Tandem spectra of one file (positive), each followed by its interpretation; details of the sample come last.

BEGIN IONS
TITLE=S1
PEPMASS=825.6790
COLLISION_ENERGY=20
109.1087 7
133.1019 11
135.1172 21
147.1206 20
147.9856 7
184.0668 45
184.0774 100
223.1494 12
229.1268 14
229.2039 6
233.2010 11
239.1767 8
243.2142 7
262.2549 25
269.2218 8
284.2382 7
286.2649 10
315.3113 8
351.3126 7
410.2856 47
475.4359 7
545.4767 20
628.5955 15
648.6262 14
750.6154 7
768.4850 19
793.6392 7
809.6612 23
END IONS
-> Small ions: 135.1172 C10H15+, 133.1019 C10H13+. RT = 329 s

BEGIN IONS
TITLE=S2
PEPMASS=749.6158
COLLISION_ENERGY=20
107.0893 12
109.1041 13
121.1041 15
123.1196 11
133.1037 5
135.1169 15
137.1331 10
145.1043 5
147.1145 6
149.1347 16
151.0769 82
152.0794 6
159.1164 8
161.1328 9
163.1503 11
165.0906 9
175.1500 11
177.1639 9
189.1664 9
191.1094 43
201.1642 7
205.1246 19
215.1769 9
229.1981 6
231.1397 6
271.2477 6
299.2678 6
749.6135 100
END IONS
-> Small ions: 161.1328 C12H17+, 137.1331 C10H17+, 135.1169 C10H15+. RT = 329 s

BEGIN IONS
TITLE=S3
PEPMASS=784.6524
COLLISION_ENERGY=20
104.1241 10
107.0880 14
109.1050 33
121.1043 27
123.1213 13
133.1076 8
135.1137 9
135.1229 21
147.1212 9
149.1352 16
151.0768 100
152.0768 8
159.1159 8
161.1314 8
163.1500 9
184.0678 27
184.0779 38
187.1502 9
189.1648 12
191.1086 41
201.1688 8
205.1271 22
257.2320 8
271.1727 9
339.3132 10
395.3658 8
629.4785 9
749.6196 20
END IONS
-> Precursor loses H2O + NH3 to 749.6196. RT = 330 s

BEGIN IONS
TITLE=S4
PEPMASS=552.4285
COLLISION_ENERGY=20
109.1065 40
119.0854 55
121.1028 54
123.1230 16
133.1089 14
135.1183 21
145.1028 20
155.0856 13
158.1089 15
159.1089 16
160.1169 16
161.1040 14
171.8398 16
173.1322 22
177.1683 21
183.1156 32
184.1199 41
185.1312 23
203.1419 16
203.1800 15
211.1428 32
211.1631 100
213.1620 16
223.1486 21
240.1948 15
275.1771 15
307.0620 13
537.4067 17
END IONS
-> Small ions: 173.1322 C13H17+, 155.0856 C12H11+, 119.0854 C9H11+. RT = 330 s

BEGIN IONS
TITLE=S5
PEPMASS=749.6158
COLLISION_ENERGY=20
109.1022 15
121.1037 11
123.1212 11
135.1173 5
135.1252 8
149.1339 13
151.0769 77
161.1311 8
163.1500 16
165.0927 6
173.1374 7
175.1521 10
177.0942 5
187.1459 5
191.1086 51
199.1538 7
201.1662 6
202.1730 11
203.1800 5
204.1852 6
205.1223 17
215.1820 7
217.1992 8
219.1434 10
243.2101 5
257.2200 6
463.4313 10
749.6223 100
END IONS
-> Tentative composition C53H81O2+. This scan alone may not settle the call. RT = 330 s

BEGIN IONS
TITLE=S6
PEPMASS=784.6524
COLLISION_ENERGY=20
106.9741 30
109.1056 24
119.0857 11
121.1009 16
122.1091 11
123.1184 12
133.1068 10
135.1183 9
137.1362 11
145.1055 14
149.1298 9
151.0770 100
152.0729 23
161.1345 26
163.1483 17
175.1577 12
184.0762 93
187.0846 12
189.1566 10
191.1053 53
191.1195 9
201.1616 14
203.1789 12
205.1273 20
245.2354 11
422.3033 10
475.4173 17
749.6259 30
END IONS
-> Small ions: 163.1483 C12H19+, 119.0857 C9H11+. RT = 330 s

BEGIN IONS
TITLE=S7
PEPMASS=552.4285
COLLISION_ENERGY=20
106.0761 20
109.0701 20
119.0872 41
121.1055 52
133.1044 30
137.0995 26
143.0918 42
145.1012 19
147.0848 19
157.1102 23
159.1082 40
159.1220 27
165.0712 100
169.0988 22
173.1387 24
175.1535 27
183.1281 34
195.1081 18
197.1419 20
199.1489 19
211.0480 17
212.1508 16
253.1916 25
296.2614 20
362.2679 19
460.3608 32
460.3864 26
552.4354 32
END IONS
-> Small ions: 173.1387 C7H17N4O+, 145.1012 C11H13+, 143.0918 C5H11N4O+. RT = 331 s

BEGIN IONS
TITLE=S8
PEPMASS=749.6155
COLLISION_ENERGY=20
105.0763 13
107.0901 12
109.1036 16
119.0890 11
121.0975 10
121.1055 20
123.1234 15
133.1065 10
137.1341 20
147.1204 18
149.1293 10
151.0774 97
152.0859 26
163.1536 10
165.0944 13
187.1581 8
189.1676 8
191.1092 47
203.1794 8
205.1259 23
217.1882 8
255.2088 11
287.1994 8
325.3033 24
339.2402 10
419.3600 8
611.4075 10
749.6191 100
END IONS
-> Tentative composition C53H81O2+. This scan alone may not settle the call. Much of the strong signal is not assigned to this ion. RT = 331 s

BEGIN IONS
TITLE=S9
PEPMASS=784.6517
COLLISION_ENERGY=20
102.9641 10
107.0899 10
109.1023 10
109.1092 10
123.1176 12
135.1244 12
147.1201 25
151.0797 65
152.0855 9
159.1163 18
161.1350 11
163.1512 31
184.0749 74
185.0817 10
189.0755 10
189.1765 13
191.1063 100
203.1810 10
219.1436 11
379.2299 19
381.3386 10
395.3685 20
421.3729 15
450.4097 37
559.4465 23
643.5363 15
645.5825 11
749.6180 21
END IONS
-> Precursor loses H2O + NH3 to 749.6180. Small ions: 159.1163 C12H15+, 123.1176 C9H15+. RT = 331 s

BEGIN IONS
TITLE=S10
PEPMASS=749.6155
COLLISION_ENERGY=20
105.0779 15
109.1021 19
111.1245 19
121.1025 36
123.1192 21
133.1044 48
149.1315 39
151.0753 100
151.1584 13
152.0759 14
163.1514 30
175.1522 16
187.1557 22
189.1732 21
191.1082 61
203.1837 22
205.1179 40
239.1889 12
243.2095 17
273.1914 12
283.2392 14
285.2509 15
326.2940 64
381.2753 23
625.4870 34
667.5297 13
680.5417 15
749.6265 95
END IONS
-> Tentative composition C53H81O2+. This scan alone may not settle the call. RT = 332 s

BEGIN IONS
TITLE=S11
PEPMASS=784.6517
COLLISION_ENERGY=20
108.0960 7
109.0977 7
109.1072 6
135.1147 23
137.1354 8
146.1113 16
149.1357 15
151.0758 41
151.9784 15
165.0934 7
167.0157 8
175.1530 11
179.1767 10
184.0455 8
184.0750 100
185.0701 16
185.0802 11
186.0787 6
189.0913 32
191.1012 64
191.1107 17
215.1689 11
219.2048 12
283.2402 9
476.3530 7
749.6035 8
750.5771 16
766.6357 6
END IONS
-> Unknown. RT = 332 s

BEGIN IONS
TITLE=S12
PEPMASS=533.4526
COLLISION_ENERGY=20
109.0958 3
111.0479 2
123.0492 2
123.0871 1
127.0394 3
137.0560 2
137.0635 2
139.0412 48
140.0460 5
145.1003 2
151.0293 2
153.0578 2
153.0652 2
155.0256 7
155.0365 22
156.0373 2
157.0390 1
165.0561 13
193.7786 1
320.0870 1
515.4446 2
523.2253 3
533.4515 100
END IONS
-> Tentative composition C34H61O4+. This scan alone may not settle the call. RT = 334 s

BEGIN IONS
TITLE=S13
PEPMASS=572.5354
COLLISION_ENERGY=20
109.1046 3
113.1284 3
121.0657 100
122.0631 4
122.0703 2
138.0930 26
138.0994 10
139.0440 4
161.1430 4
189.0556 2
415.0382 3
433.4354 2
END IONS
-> Small ions: 121.0657 C8H9O+. Formula candidates: C38H70NO2+ (score 0.12, explains 24%). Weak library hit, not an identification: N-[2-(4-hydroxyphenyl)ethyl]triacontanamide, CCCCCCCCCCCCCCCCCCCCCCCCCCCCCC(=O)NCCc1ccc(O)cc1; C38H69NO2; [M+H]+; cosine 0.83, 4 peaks. RT = 334 s

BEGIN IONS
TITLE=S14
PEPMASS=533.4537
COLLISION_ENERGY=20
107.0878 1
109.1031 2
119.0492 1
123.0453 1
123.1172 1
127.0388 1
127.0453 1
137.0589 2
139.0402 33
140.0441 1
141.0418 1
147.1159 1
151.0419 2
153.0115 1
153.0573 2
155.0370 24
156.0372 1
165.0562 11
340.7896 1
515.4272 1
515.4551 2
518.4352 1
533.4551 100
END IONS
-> Tentative composition C34H61O4+. This scan alone may not settle the call. RT = 335 s

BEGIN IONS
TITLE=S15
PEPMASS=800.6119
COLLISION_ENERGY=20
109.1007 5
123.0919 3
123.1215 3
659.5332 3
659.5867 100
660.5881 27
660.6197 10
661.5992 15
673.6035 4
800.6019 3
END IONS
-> Likely formula C45H86NO8P ([M+H]+, ion C45H87NO8P+). This scan alone may not settle the call. Confidence 0.91. RT = 336 s

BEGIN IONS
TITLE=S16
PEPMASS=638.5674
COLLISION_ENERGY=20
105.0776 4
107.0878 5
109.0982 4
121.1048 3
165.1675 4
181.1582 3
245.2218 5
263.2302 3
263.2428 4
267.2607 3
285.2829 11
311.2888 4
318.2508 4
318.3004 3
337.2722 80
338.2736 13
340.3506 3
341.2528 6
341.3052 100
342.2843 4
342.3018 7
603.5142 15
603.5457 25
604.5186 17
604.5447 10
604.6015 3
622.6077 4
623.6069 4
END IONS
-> Likely formula C39H72O5 ([M+NH4]+, ion C39H76NO5+). Confidence 0.98. RT = 336 s

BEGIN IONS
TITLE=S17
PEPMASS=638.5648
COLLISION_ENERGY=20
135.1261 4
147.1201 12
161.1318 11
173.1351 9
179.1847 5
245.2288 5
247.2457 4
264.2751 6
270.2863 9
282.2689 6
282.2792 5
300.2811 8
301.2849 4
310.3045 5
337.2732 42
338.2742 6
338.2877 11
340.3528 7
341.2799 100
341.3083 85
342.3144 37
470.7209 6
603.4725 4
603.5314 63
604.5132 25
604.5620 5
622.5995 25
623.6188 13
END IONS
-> Precursor loses H2O + NH3 to 603.5314. The ion is C39H76NO5+. This scan alone may not settle the call. Confidence 0.97. RT = 337 s

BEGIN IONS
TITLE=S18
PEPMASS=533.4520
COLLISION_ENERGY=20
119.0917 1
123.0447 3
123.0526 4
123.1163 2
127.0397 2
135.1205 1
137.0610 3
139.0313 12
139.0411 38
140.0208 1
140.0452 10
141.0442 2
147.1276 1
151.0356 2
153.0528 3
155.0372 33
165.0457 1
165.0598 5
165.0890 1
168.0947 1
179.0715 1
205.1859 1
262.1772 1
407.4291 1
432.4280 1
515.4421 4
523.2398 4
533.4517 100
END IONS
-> Tentative composition C34H61O4+. This scan alone may not settle the call. RT = 337 s

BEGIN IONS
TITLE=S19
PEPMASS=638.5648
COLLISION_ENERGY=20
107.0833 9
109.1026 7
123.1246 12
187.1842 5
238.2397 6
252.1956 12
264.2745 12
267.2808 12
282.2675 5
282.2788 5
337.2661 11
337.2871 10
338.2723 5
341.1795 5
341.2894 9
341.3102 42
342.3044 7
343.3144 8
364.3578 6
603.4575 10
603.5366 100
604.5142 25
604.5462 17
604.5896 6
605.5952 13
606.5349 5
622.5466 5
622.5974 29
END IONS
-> The ion is C39H76NO5+. This scan alone may not settle the call. RT = 337 s

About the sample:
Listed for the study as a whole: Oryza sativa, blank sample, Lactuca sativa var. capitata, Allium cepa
MS platform: Waters Xevo G2 Q-Tof
Sample metadata: tissue: leaf, stem; organism: Glehnia littoralis
Dataset: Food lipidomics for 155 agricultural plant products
